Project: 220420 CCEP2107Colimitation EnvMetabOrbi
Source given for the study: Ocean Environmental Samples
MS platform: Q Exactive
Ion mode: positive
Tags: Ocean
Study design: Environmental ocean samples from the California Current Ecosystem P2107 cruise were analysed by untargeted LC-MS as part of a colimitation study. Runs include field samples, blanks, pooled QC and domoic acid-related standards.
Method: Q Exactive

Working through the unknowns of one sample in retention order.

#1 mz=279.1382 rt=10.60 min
- 279.138/100 = C19H19O2+ (precursor)
- 149.024/62
- 251.144/21 = C18H19O+ (CO lost)
- 95.086/19 = C7H11+
- 107.086/10 = C8H11+
- 247.169/10
- 119.085/10 = C9H11+
- 121.101/9 = C9H13+
- 81.070/9 = C6H9+
- 187.148/8
- 133.101/8 = C10H13+
- 93.070/8 = C7H9+
- 131.086/7 = C10H11+
- 205.159/7
- 109.101/7 = C8H13+
- 123.081/7 = C8H11O+
- 159.117/6 = C12H15+
- 145.101/6 = C11H13+
- 95.049/6 = C6H7O+
- 261.221/6
- 105.070/6 = C8H9+
- 123.117/6
- 159.080/6 = C11H11O+
- 135.080/6 = C9H11O+
- 109.065/6 = C7H9O+
- 191.107/6 = C12H15O2+ (C7H4 lost)
- 264.151/6
- 111.117/5
Assignment: Tentative composition C19H19O2+. A better scan would help confirm this.

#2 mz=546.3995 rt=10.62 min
- 89.060/100
- 133.086/73
- 121.065/53 = C8H9O+
- 149.096/33 = C10H13O+
- 107.086/29 = C8H11+
- 147.081/27 = C10H11O+
- 291.232/27 = C19H31O2+
- 165.091/26 = C10H13O2+
- 85.102/22 = C6H13+
- 135.080/22 = C9H11O+
- 133.101/20 = C10H13+
- 163.112/19 = C11H15O+
- 177.112/18
- 119.086/17 = C9H11+
- 403.233/16 = C20H35O8+
- 121.101/14 = C9H13+
- 209.118/14 = C12H17O3+
- 81.070/14 = C6H9+
- 95.086/13 = C7H11+
- 109.101/13 = C8H13+
- 93.070/13 = C7H9+
- 109.065/12 = C7H9O+
- 105.070/12 = C8H9+
- 159.117/11 = C12H15+
- 157.102/11 = C12H13+
- 145.101/10 = C11H13+
- 87.044/10 = C4H7O2+
- 91.054/10 = C7H7+
Assignment: [M+NH4]+ of C29H52O8; a weak lead is CCCCCCCCCc1ccc(OCCOCCOCCOCCOCCOCCOCCO)cc1 or something close to it.
Candidates for C29H52O8 [M+NH4]+, with the chance of each: CCCCCCCCCc1ccc(OCCOCCOCCOCCOCCOCCOCCO)cc1 0.23; CCCCCCC(C)(C)c1ccc(OCCOCCOCCOCCOCCOCCOCCO)cc1 0.11; CCCCCCCCCc1ccccc1OCCOCCOCCOCCOCCOCCOCCO 0.05; CCC(C)CCC(CC)c1ccc(OCCOCCOCCOCCOCCOCCOCCO)cc1 0.04; not listed 0.57

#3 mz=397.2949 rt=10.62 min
- 121.065/100 = C8H9O+
- 89.060/55
- 165.091/54 = C10H13O2+
- 271.154/45 = C14H23O5+
- 109.101/38 = C8H13+
- 93.070/31 = C7H9+
- 107.086/27 = C8H11+
- 133.086/27
- 81.070/23 = C6H9+
- 95.086/23 = C7H11+
- 121.101/23 = C9H13+
- 85.101/21 = C6H13+
- 133.101/20 = C10H13+
- 119.086/20 = C9H11+
- 149.096/17 = C10H13O+
- 145.102/16 = C11H13+
- 159.117/16 = C12H15+
- 365.214/15
- 109.065/15 = C7H9O+
- 123.081/14 = C8H11O+
- 95.049/14 = C6H7O+
- 131.086/13 = C10H11+
- 135.080/12 = C9H11O+
- 105.070/12 = C8H9+
- 379.227/12
- 91.054/12 = C7H7+
- 147.080/12 = C10H11O+
- 173.096/12 = C12H13O+
Assignment: Tentative composition C23H41O5+. May be an in-source fragment.

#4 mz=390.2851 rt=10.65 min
- 189.112/100 = C9H17O4+
- 111.081/42 = C7H11O+
- 203.128/38 = C10H19O4+
- 83.086/37 = C6H11+
- 139.075/33 = C8H11O2+
- 157.086/25 = C8H13O3+
- 125.096/23 = C8H13O+
- 107.086/20 = C8H11+
- 143.070/18 = C7H11O3+
- 341.212/18
- 171.102/17 = C9H15O3+
- 133.101/17 = C10H13+
- 97.101/16 = C7H13+
- 95.086/15 = C7H11+
- 93.070/15 = C7H9+
- 153.091/13 = C9H13O2+
- 359.244/13 = C19H35O6+ (CH5N lost)
- 119.086/12 = C9H11+
- 109.101/12 = C8H13+
- 81.070/12 = C6H9+
- 121.101/11 = C9H13+
- 145.102/9 = C11H13+
- 135.117/9 = C10H15+
- 149.096/9 = C10H13O+
- 135.081/9 = C9H11O+
- 175.096/9 = C8H15O4+
- 125.060/8 = C7H9O2+
- 323.201/8
Assignment: Likely formula C20H36O6 ([M+NH4]+, ion C20H40NO6+).

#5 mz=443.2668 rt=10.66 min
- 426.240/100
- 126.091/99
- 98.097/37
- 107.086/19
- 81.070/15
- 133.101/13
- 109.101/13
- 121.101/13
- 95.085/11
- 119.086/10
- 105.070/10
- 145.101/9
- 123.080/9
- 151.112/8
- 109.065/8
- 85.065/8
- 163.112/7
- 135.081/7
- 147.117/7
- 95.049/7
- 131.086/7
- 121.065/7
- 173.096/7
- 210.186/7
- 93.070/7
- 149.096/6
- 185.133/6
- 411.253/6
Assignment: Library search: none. Candidate ion formulas, none certain: C24H35N4O4+ (100% of fragment height); C27H36N2NaO2+ (100% of fragment height); C23H40ClN2O4+ (100% of fragment height). Losses from the precursor: NH3 to 426.240. Fragments with one fitting formula: 163.112 C11H15O+, 151.112 C10H15O+, 149.096 C10H13O+, 147.117 C11H15+, 145.101 C11H13+, 135.081 C9H11O+, 133.101 C10H13+, 131.086 C10H11+, 126.091 C7H12NO+, 123.080 C8H11O+, 121.101 C9H13+, 121.065 C8H9O+, 119.086 C9H11+, 109.101 C8H13+, 109.065 C7H9O+, 107.086 C8H11+, 105.070 C8H9+, 98.097 C6H12N+, 95.085 C7H11+, 95.049 C6H7O+, 93.070 C7H9+, 85.065 C5H9O+, 81.070 C6H9+.

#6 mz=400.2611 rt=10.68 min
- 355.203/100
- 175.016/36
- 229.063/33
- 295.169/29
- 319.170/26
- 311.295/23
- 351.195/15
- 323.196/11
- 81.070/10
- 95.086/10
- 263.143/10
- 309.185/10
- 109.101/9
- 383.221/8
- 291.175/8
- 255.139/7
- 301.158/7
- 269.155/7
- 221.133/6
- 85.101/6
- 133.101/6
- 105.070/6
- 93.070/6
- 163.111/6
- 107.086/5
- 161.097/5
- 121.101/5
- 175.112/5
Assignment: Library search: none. Candidate ion formulas, none certain: C21H39NO4P+ (88% of fragment height). Assuming C21H39NO4P+: fragments: 355.203 C19H32O4P+, 301.158 C15H26O4P+, 229.063 C10H14O4P+, 175.112 C12H15O+, 175.016 C6H8O4P+, 163.111 C11H15O+, 161.097 C11H13O+, 133.101 C10H13+, 121.101 C9H13+, 109.101 C8H13+, 107.086 C8H11+, 105.070 C8H9+, 95.086 C7H11+, 93.070 C7H9+, 85.101 C6H13+, 81.070 C6H9+. Losses from the precursor: C2H7N to 355.203.

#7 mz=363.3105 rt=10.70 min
- 89.060/100
- 85.101/25 = C6H13+
- 195.123/23 = C8H19O5+
- 133.086/16
- 131.107/8 = C7H15O2+
- 87.044/8 = C4H7O2+
- 229.216/5 = C14H29O2+
- 83.086/4 = C6H11+
Assignment: [M+H]+ of C20H42O5; a weak lead is 3,6,9,12-Tetraoxatetracosan-1-ol, CCCCCCCCCCCCOCCOCCOCCOCCO or something close to it.
Candidates for C20H42O5 [M+H]+, with the chance of each: 3,6,9,12-Tetraoxatetracosan-1-ol, CCCCCCCCCCCCOCCOCCOCCOCCO 0.29; 2-[2-[2-[2-(3-methylundecoxy)ethoxy]ethoxy]ethoxy]ethanol, CCCCCCCCC(C)CCOCCOCCOCCOCCO 0.03; not listed 0.68

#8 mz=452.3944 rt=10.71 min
- 239.149/100 = C10H23O6+
- 89.060/48
- 241.217/42 = C15H29O2+
- 133.086/37
- 107.086/18 = C8H11+
- 121.101/16 = C9H13+
- 109.101/15 = C8H13+
- 403.248/14
- 95.086/14 = C7H11+
- 119.086/13 = C9H11+
- 133.102/12 = C10H13+
- 135.081/11 = C9H11O+
- 371.219/11
- 81.070/11 = C6H9+
- 163.111/9 = C11H15O+
- 159.117/9 = C12H15+
- 147.117/9 = C11H15+
- 173.132/8 = C13H17+
- 103.039/8 = C4H7O3+
- 93.070/8 = C7H9+
- 131.085/8 = C10H11+
- 111.080/8 = C7H11O+
- 203.142/8 = C14H19O+
- 452.396/8 = C24H54NO6+ (precursor)
- 123.117/7 = C9H15+
- 91.054/7 = C7H7+
- 195.123/7 = C8H19O5+
- 129.091/7 = C7H13O2+
Assignment: Likely formula C24H50O6 ([M+NH4]+, ion C24H54NO6+).
Candidates for C24H50O6 [M+NH4]+, with the chance of each: CCCCCCCCCCCCCCOCCOCCOCCOCCOCCO 0.38; not listed 0.62

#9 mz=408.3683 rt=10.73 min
- 195.123/100 = C8H19O5+
- 89.060/81
- 241.216/70
- 85.101/43 = C6H13+
- 133.086/32
- 99.044/31 = C5H7O2+
- 227.165/28
- 107.086/28 = C8H11+
- 163.097/25 = C7H15O4+
- 363.310/25 = C20H43O5+ (C2H7N lost)
- 241.180/25
- 103.075/24 = C5H11O2+
- 133.101/20 = C10H13+
- 87.044/20 = C4H7O2+
- 81.070/18 = C6H9+
- 109.101/18 = C8H13+
- 151.112/16 = C10H15O+
- 83.086/16 = C6H11+
- 103.039/15 = C4H7O3+
- 123.117/15 = C9H15+
- 359.220/14
- 147.117/14 = C11H15+
- 243.232/14
- 95.086/14 = C7H11+
- 125.096/13 = C8H13O+
- 121.101/12 = C9H13+
- 243.196/12
- 93.070/11 = C7H9+
Assignment: Tentative composition C22H50NO5+.

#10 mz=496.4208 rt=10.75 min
- 89.060/100
- 133.086/76
- 451.361/39
- 496.422/38 = C26H58NO7+ (precursor)
- 283.176/25 = C12H27O7+
- 107.085/20 = C8H11+
- 257.247/19 = C16H33O2+
- 177.112/18
- 85.101/18 = C6H13+
- 99.044/14 = C5H7O2+
- 151.097/14 = C6H15O4+
- 81.070/12 = C6H9+
- 109.101/12 = C8H13+
- 93.070/12 = C7H9+
- 173.133/12 = C13H17+
- 121.101/11 = C9H13+
- 97.065/11 = C6H9O+
- 133.101/11 = C10H13+
- 143.070/11 = C7H11O3+
- 171.117/11 = C13H15+
- 95.086/10 = C7H11+
- 103.039/10 = C4H7O3+
- 109.065/9 = C7H9O+
- 119.086/9 = C9H11+
- 159.117/8 = C12H15+
- 189.090/8
- 91.054/8 = C7H7+
- 149.096/8 = C10H13O+
Assignment: [M+NH4]+ of C26H54O7; a weak lead is 3,6,9,12,15,18-Hexaoxadotriacontan-1-ol, CCCCCCCCCCCCCCOCCOCCOCCOCCOCCOCCO or something close to it.
Candidates for C26H54O7 [M+NH4]+, with the chance of each: 3,6,9,12,15,18-Hexaoxadotriacontan-1-ol, CCCCCCCCCCCCCCOCCOCCOCCOCCOCCOCCO 0.27; not listed 0.73

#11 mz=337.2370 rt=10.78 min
- 89.060/100
- 151.097/63 = C6H15O4+
- 152.100/32
- 320.288/31
- 133.086/28
- 90.063/27
- 85.101/18 = C6H13+
- 134.089/14
- 221.154/10 = C14H21O2+
- 86.105/8
- 107.070/5 = C4H11O3+
Assignment: Likely formula C20H32O4 ([M+H]+, ion C20H33O4+).

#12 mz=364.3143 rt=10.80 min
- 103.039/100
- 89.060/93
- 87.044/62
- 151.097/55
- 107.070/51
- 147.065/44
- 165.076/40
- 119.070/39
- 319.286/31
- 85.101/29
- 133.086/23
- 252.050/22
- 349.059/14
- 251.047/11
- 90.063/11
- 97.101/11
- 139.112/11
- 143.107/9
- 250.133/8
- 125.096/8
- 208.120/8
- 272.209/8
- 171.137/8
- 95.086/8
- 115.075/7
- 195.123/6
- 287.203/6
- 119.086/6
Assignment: Tentative composition C20H43O5+. The selected precursor is its M+1 isotope peak.

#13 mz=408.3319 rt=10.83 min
- 117.055/100 = C5H9O3+
- 223.118/54 = C9H19O6+
- 163.097/37 = C7H15O4+
- 209.102/23 = C8H17O6+
- 87.044/21 = C4H7O2+
- 103.039/18 = C4H7O3+
- 191.092/15 = C8H15O5+
- 89.060/9
- 85.101/8 = C6H13+
- 195.123/7 = C8H19O5+
- 103.075/6 = C5H11O2+
- 133.086/6
- 149.023/5
Assignment: [M+NH4]+ of C21H42O6; a weak lead is methyl 2-[2-[2-(2-dodecoxyethoxy)ethoxy]ethoxy]acetate, CCCCCCCCCCCCOCCOCCOCCOCC(=O)OC or something close to it.
Candidates for C21H42O6 [M+NH4]+, with the chance of each: methyl 2-[2-[2-(2-dodecoxyethoxy)ethoxy]ethoxy]acetate, CCCCCCCCCCCCOCCOCCOCCOCC(=O)OC 0.70; not listed 0.30

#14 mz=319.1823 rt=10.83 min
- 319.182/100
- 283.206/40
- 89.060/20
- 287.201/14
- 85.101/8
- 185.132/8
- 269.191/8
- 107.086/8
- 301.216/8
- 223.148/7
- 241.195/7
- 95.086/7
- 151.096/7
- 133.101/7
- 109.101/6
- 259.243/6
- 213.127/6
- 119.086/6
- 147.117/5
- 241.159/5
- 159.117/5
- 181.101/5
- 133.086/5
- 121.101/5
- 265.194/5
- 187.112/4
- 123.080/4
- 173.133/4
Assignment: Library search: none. No confident formula. Losses from the precursor: HCl to 283.206. Fragments with one fitting formula: 173.133 C13H17+, 159.117 C12H15+, 147.117 C11H15+, 133.101 C10H13+, 133.086 C6H13O3+, 123.080 C8H11O+, 121.101 C9H13+, 119.086 C9H11+, 109.101 C8H13+, 107.086 C8H11+, 95.086 C7H11+, 89.060 C4H9O2+, 85.101 C6H13+. Possible markers: 89.060 (polyethylene glycol unit).

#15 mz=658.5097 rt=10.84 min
- 89.060/100 = C4H9O2+
- 133.086/77 = C6H13O3+
- 177.112/23 = C8H17O4+
- 459.282/20 = C20H43O11+
- 87.044/8 = C4H7O2+
- 221.138/6 = C10H21O5+
- 131.070/4 = C6H11O3+
Assignment: Likely formula C33H68O11 ([M+NH4]+, ion C33H72NO11+).
Candidates for C33H68O11 [M+NH4]+, with the chance of each: C13-Alcohol-10-ethoxylate, CCCCCCCCCCCCCOCCOCCOCCOCCOCCOCCOCCOCCOCCOCCO 0.23; CCCCCCCCCCCC(C)OCCOCCOCCOCCOCCOCCOCCOCCOCCOCCO 0.20; CC(C)CCCCCCCCCCOCCOCCOCCOCCOCCOCCOCCOCCOCCOCCO 0.05; not listed 0.52

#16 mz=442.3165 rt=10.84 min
- 117.055/100 = C5H9O3+
- 299.150/19 = C15H23O6+
- 165.092/17 = C10H13O2+
- 121.065/13 = C8H9O+
- 85.101/10 = C6H13+
- 291.232/7 = C19H31O2+
- 87.044/6 = C4H7O2+
- 221.117/5 = C13H17O3+
- 109.101/5 = C8H13+
- 153.091/5 = C9H13O2+
Assignment: [M+NH4]+ of C24H40O6; a weak lead is CCCCCCCCCc1ccc(OCCOCCOCCOCC(=O)OC)cc1 or something close to it.
Candidates for C24H40O6 [M+NH4]+, with the chance of each: CCCCCCCCCc1ccc(OCCOCCOCCOCC(=O)OC)cc1 0.43; CCCCCCC(C)(C)c1ccc(OCCOCCOCCOCC(=O)OC)cc1 (in silico) 0.04; not listed 0.53

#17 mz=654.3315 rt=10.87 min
- 581.244/100 = C29H43O8P2+ (C4H11N lost)
- 637.306/75 = C33H51O8P2+ (NH3 lost)
- 525.181/41 = C25H35O8P2+
- 337.024/32 = C11H15O8P2+
- 393.086/14 = C15H23O8P2+
- 469.119/10 = C21H27O8P2+
- 147.117/10 = C11H15+
- 83.049/6 = C5H7O+
- 239.047/5 = C11H12O4P+
Assignment: [M+NH4]+ of C33H50O8P2; best candidate, uncertain: CC(C)(C)c1ccc(OP2(=O)OCC3(CO2)COP(=O)(Oc2ccc(C(C)(C)C)cc2C(C)(C)C)OC3)c(C(C)(C)C)c1.
Candidates for C33H50O8P2 [M+NH4]+, with the chance of each: CC(C)(C)c1ccc(OP2(=O)OCC3(CO2)COP(=O)(Oc2ccc(C(C)(C)C)cc2C(C)(C)C)OC3)c(C(C)(C)C)c1 0.66; not listed 0.34

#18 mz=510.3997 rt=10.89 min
- 255.232/100 = C16H31O2+
- 283.175/29 = C12H27O7+
- 89.060/26 = C4H9O2+
- 133.086/19 = C6H13O3+
- 109.101/6 = C8H13+
- 107.086/5 = C8H11+
- 177.112/4 = C8H17O4+
- 81.070/4 = C6H9+
- 95.086/4 = C7H11+
Assignment: [M+NH4]+ of C26H52O8; a weak lead is CCCCCCCCCCCCCC(=O)OCCOCCOCCOCCOCCOCCO or something close to it.
Candidates for C26H52O8 [M+NH4]+, with the chance of each: CCCCCCCCCCCCCC(=O)OCCOCCOCCOCCOCCOCCO 0.63; not listed 0.37

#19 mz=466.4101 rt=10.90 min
- 239.149/100 = C10H23O6+
- 255.232/67 = C16H31O2+
- 89.060/57
- 133.086/45
- 466.412/12 = C25H56NO6+ (precursor)
- 177.112/7
- 133.102/7 = C10H13+
- 107.086/6 = C8H11+
- 99.044/6 = C5H7O2+
- 151.112/5 = C10H15O+
- 109.101/4 = C8H13+
- 195.122/4
- 95.086/4 = C7H11+
Assignment: Likely formula C25H52O6 ([M+NH4]+, ion C25H56NO6+).
Candidates for C25H52O6 [M+NH4]+, with the chance of each: CCCCCCCCCCCCCCCOCCOCCOCCOCCOCCO 0.22; CCCCCCCCCCCCCC(C)OCCOCCOCCOCCOCCO (in silico) 0.04; not listed 0.74
